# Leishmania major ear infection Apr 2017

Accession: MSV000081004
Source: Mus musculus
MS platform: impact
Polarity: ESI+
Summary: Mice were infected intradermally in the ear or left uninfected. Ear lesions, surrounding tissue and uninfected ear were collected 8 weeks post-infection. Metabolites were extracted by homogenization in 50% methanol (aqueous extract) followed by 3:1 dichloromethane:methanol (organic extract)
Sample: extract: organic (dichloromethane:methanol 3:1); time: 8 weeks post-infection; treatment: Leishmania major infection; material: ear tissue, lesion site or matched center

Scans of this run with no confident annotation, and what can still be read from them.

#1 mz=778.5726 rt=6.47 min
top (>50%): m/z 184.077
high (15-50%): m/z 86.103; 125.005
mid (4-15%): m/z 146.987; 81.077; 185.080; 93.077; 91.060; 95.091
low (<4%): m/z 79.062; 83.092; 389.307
Ion formula probably C45H81NO7P+.
Fragment ions: m/z 184.077 C12H10NO+

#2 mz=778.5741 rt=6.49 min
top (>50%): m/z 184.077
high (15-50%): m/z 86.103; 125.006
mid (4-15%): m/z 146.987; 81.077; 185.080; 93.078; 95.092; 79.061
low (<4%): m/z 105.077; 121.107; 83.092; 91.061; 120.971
Ion formula probably C45H81NO7P+. Likely class: Glycerophospholipids.
Fragment ions: m/z 184.077 C12H10NO+

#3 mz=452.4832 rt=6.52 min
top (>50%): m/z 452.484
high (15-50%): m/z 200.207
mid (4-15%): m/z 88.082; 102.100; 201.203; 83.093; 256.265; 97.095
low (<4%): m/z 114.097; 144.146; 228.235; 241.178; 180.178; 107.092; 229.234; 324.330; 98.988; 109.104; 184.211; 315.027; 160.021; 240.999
Ion formula probably C30H62NO+.

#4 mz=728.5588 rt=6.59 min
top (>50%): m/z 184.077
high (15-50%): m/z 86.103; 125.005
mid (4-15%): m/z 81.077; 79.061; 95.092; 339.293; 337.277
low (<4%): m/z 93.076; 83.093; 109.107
C41H79NO7P+; most likely C41H78NO7P as [M+H]+. No structure assigned. Likely class: Glycerophospholipids.
Fragment ions: m/z 339.293 C21H39O3+ | m/z 337.277 C21H37O3+ | m/z 184.077 C12H10NO+

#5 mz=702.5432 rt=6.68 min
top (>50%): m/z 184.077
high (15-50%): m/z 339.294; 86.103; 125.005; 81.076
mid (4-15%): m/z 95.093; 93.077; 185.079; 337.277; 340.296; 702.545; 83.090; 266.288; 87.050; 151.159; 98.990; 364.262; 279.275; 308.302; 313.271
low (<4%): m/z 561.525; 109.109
C39H77NO7P+; most likely C39H76NO7P as [M+H]+. No structure assigned. Likely class: Glycerophospholipids.
Fragment ions: m/z 702.545 C39H77NO7P+ (precursor) | m/z 337.277 C21H37O3+ | m/z 184.077 C12H10NO+

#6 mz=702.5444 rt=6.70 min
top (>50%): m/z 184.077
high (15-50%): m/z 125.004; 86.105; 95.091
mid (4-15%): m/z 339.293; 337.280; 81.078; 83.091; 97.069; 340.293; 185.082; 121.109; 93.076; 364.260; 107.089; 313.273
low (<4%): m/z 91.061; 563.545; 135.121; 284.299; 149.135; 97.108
C39H77NO7P+; most likely C39H76NO7P as [M+H]+. No structure assigned. Likely class: Glycerophospholipids.
Fragment ions: m/z 364.260 C18H39NO4P+ | m/z 339.293 C21H39O3+ | m/z 313.273 C19H37O3+ | m/z 184.077 C12H10NO+

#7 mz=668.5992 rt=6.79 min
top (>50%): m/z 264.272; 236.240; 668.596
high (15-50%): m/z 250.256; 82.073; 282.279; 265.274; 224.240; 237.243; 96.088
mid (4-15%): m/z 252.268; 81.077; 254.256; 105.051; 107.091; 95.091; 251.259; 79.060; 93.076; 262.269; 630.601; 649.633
Likely the lipid Cer 42:3;O2 (C42H79NO3, [M+Na]+). Another ion of the same compound would help confirm this.
Fragment ions: m/z 668.596 C42H79NNaO3+ (precursor) | m/z 282.279 C18H36NO+ | m/z 264.272 C18H34N+ | m/z 252.268 C17H34N+ | m/z 250.256 C17H32N+ | m/z 236.240 C16H30N+ | m/z 224.240 C15H30N+

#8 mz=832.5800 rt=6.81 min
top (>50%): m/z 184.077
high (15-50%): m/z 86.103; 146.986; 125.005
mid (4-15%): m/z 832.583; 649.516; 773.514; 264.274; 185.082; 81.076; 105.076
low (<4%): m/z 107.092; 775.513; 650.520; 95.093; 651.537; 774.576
Likely the lipid PC 40:7 (C48H82NO8P, [M+H]+).
Fragment ions: m/z 832.583 C48H83NO8P+ (precursor) | m/z 773.514 C45H74O8P+ loss of C3H9N | m/z 184.077 C12H10NO+ | m/z 146.986 C4H4O4P+
